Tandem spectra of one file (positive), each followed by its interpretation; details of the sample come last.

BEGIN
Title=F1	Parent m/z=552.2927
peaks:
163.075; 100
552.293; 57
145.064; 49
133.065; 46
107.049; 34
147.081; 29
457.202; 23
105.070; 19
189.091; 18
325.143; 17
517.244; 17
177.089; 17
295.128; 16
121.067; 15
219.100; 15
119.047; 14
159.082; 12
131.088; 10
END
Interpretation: Low-mass fragments fit 105.070 C8H9+. Eluted at 788 s.

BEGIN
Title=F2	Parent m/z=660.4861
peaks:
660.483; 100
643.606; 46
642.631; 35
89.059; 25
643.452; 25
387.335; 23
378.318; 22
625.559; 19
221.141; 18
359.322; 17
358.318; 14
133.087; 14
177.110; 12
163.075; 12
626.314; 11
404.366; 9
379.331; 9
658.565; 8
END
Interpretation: Low-mass fragments fit 89.059 C4H9O2+. Eluted at 789 s.

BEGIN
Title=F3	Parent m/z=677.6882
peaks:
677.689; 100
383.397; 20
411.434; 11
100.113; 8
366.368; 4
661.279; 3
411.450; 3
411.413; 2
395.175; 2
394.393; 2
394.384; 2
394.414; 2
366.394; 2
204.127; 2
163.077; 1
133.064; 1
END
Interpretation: Ion formula probably C44H89N2O2+. This scan alone may not settle the call. Eluted at 791 s.

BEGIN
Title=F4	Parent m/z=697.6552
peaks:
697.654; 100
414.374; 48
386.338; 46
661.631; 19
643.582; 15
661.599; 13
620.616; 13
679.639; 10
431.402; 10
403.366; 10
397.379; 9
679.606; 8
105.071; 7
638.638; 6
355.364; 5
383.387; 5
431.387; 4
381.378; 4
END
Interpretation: Low-mass fragments fit 105.071 C8H9+. Eluted at 791 s.

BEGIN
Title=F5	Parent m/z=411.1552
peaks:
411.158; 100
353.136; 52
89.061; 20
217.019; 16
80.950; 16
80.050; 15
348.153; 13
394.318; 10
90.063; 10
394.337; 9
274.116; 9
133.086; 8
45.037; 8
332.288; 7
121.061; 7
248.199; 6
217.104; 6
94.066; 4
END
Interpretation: Low-mass fragments fit 94.066 C6H8N+, 89.061 C4H9O2+, 80.050 C5H6N+. Eluted at 792 s.

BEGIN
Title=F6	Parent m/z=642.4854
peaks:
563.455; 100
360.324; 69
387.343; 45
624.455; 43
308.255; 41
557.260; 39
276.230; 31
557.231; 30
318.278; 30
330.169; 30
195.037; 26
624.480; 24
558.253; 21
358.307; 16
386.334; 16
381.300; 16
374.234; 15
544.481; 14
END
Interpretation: No annotation. Eluted at 793 s.

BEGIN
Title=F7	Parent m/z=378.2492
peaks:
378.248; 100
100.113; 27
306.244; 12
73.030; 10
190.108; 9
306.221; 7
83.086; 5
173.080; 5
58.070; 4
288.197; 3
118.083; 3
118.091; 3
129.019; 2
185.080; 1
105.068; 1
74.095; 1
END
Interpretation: Ion formula probably C18H36NO7+. This spectrum alone may not be enough to confirm it. (p = 0.75). Eluted at 800 s.
Annotated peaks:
378.248 = precursor
288.197 = C18H26NO2+ (H10O5 lost)
190.108 = C8H16NO4+
185.080 = C9H13O4+
129.019 = C5H5O4+
83.086 = C6H11+

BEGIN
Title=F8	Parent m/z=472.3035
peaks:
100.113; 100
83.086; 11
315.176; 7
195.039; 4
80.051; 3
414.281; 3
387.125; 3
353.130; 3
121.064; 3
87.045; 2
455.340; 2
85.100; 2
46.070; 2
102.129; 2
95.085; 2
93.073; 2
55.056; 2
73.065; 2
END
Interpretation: Low-mass fragments fit 100.113 C6H14N+, 83.086 C6H11+. Eluted at 804 s.

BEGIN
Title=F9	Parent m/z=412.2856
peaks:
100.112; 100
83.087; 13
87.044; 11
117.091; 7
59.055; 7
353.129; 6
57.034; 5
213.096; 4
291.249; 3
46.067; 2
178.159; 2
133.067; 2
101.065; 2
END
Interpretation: Low-mass fragments fit 100.112 C6H14N+, 87.044 C4H7O2+. Eluted at 804 s.

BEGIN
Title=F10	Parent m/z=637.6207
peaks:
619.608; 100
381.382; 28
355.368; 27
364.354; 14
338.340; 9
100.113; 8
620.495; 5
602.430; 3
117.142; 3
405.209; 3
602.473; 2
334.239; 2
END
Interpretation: Ion formula probably C40H81N2O3+. This scan alone may not settle the call. Eluted at 805 s.

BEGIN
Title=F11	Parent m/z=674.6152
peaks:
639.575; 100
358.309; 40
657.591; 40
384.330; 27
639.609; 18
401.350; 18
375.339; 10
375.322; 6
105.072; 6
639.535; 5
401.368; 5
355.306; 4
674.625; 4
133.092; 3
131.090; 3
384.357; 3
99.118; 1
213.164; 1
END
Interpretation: Neutral losses: NH3 to 657.591, H2O + NH3 to 639.575. Eluted at 805 s.

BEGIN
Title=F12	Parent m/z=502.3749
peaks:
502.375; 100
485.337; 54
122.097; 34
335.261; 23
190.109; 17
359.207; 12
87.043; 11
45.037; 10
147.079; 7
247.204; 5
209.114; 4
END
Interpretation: Low-mass fragments fit 122.097 C8H12N+, 87.043 C4H7O2+. Eluted at 806 s.

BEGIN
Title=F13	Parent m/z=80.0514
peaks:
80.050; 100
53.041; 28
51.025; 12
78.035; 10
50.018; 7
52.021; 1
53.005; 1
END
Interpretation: Ion formula C5H6N+; adduct and structure open. Eluted at 807 s.

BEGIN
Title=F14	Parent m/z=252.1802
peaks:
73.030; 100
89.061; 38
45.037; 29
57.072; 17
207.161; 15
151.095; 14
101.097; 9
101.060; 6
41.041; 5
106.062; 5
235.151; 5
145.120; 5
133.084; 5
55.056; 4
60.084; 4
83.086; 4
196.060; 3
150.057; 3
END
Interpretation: Ion formula C11H26NO5+; adduct and structure open. Another ion of the same compound would help confirm this. Eluted at 807 s.

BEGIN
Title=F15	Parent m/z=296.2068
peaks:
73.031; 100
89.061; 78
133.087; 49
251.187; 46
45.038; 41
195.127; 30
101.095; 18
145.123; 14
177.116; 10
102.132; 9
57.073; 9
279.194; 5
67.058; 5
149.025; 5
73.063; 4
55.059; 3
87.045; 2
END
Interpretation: Low-mass fragments fit 145.123 C8H17O2+, 133.087 C6H13O3+. Eluted at 807 s.

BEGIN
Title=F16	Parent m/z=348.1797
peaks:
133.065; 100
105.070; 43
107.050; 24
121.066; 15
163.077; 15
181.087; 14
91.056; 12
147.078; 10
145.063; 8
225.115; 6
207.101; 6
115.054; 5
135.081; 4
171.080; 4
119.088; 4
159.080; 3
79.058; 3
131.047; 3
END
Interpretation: C19H26NO5+; most likely C19H22O5 as [M+NH4]+. No structure assigned. (p = 0.74). Eluted at 807 s.
Possible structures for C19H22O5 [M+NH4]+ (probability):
0.09 OCC(O)COc1ccc(Cc2ccc(OCC3CO3)cc2)cc1
0.06 OCC(O)COc1ccccc1Cc1ccccc1OCC1CO1
0.05 OCC(O)COc1ccccc1Cc1ccc(OCC2CO2)cc1
0.80 not listed
Annotated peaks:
207.101 = C12H15O3+
181.087 = C10H13O3+
133.065 = C9H9O+
115.054 = C9H7+
105.070 = C8H9+

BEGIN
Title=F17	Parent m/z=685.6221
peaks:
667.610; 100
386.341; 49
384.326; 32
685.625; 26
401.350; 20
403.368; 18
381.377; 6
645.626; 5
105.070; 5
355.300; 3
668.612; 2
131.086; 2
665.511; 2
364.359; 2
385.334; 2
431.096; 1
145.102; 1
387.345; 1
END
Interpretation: C44H81N2O3+; most likely C44H80N2O3 as [M+H]+. No structure assigned. Likely class: Fatty Acyls. (p = 0.88). Eluted at 808 s.
Possible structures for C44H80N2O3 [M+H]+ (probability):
0.23 CCCCCCCCCCCCCCCCCC(=O)NCc1cccc(CNC(=O)CCCCCCCCCCC(O)CCCCCC)c1
0.03 CCCCCCCCCCCCCCCCCC(=O)NCc1cccc(CNC(=O)CCCCCCCCCCCCCCCCCO)c1 (in silico)
0.74 not listed
Annotated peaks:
685.625 = precursor
667.610 = C44H79N2O2+ (H2O lost)
403.368 = C26H47N2O+
386.341 = C26H44NO+
384.326 = C26H42NO+
105.070 = C8H9+

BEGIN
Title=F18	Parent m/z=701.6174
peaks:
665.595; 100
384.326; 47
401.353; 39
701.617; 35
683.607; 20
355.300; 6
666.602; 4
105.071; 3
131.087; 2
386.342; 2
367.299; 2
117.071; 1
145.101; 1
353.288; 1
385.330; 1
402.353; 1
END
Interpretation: Tentatively CCCCCCC(O)CCCCCCCCCCC(=O)NCc1cccc(CNC(=O)CCCCCCCCCCC(O)CCCCCC)c1 or a related isomer (C44H80N2O4, [M+H]+). Likely class: Fatty Acyls. (p = 0.55). Eluted at 808 s.
Possible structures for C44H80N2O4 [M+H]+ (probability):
0.55 CCCCCCC(O)CCCCCCCCCCC(=O)NCc1cccc(CNC(=O)CCCCCCCCCCC(O)CCCCCC)c1
0.05 CCCCCCC(O)CCCCCCCCCCC(=O)NCc1ccc(CNC(=O)CCCCCCCCCCC(O)CCCCCC)cc1
0.40 not listed
Annotated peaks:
701.617 = precursor
683.607 = C44H79N2O3+ (H2O lost)
665.595 = C44H77N2O2+ (2 H2O lost)
401.353 = C26H45N2O+
384.326 = C26H42NO+
355.300 = C25H39O+

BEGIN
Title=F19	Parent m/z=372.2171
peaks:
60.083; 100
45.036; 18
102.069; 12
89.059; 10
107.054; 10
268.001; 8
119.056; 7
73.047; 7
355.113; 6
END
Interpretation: Ion formula C22H30NO4+; adduct and structure open. Another ion of the same compound would help confirm this. Eluted at 808 s.

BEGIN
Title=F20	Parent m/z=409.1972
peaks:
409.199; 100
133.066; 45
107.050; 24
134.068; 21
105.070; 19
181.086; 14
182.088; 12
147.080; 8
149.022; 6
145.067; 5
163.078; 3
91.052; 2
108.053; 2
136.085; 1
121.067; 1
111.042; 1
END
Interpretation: Ion formula probably C23H30NaO5+. Another ion of the same compound would help confirm this. (p = 0.51). Eluted at 809 s.
Annotated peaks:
409.199 = precursor
181.086 = C10H13O3+
149.022 = C6H6NaO3+
147.080 = C10H11O+
133.066 = C9H9O+
107.050 = C7H7O+
105.070 = C8H9+

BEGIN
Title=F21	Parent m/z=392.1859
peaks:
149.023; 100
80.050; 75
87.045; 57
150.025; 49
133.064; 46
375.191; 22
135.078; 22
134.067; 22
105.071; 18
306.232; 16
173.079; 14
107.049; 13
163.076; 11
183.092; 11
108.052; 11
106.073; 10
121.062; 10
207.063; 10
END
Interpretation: Low-mass fragments fit 105.071 C8H9+, 87.045 C4H7O2+, 80.050 C5H6N+. Eluted at 814 s.

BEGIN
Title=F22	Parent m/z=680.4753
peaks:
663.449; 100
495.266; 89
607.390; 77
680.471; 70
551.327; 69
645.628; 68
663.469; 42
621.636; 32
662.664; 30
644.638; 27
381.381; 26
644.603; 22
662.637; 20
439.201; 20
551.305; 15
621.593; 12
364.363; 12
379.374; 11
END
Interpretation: Neutral losses: NH3 to 663.449. Candidate ion formulas, none certain: C35H70NO9S+ (40% of fragment height). Eluted at 824 s.

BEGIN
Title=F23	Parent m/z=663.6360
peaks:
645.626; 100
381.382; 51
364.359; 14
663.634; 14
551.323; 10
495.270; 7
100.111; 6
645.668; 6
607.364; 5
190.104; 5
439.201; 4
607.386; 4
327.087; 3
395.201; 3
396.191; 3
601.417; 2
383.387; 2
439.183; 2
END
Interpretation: C42H83N2O3+; most likely C42H82N2O3 as [M+H]+. No structure assigned. Likely class: Fatty Acyls. (p = 0.74). Eluted at 827 s.
Possible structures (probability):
0.06 CCCCCCC(O)CCCCCCCCCCC(=O)NCCCCCCNC(=O)CCCCCCCCCCC(O)CCCCCC as [M+H-H2O]+
0.06 CCCCCCCCC=CCCCCCCCC(=O)NCCCCCCNC(=O)CCCCCCCCCCC(O)CCCCCC as [M+H]+ (in silico)
0.88 not listed
Annotated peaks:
663.634 = precursor
645.626 = C42H81N2O2+ (H2O lost)
381.382 = C24H49N2O+
364.359 = C24H46NO+
100.111 = C6H14N+

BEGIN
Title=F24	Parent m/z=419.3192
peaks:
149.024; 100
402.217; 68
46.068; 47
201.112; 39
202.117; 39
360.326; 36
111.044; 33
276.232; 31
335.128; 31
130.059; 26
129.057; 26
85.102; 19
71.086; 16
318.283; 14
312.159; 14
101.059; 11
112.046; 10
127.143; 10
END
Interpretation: Low-mass fragments fit 85.102 C6H13+, 71.086 C5H11+. Eluted at 828 s.

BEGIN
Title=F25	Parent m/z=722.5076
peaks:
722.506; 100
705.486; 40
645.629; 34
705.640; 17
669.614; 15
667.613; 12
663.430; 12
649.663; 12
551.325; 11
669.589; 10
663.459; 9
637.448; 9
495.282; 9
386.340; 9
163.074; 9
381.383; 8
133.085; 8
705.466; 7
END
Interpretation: Unassigned. Eluted at 833 s.

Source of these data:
Source given for the study: unidentified soil organisms
Mass spectrometer: TripleTOF 5600
This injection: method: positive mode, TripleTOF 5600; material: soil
Dataset: Nitrogen deposition soil samples
